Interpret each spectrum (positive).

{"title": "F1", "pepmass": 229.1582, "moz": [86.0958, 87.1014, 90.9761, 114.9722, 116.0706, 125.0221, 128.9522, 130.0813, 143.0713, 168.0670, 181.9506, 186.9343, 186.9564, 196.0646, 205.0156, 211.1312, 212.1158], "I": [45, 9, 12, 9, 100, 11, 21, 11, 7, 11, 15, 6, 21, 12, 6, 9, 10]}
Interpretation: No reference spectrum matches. No formula scored well. It comes off at 2.3 min.

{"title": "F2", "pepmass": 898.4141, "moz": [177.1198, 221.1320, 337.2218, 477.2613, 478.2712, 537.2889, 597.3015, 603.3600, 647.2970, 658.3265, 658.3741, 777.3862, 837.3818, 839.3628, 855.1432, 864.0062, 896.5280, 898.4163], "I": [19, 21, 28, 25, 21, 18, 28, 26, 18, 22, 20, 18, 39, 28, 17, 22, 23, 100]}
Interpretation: Ion formula probably C42H66NaO19+. What was isolated is the M+1 isotope of that ion. Estimated probability 0.76. It comes off at 5.8 min.

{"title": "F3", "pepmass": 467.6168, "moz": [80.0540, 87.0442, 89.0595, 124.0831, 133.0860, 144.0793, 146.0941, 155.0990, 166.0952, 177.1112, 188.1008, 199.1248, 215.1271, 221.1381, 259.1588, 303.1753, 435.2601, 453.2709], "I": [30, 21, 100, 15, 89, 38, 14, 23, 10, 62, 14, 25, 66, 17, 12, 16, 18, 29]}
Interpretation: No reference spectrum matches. No formula scored well. By mass alone: 89.0595 C4H9O2+, 87.0442 C4H7O2+. It comes off at 3.9 min.

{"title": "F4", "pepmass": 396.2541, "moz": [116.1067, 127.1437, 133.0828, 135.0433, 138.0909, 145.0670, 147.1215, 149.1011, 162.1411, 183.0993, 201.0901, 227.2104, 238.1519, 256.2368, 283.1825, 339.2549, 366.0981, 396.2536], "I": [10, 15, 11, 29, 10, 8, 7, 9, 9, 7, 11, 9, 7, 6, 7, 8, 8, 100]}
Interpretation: C25H34NO3+; most likely C25H33NO3 as [M+H]+. No structure assigned. It comes off at 7.1 min.

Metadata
Sample origin: Homo sapiens
MS platform: maXis
Study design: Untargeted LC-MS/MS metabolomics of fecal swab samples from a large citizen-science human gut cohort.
Clinical group: healthy
Extract: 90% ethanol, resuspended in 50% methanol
Material: feces
Data set: AmericanGut3K dataset
Keywords: Fecal
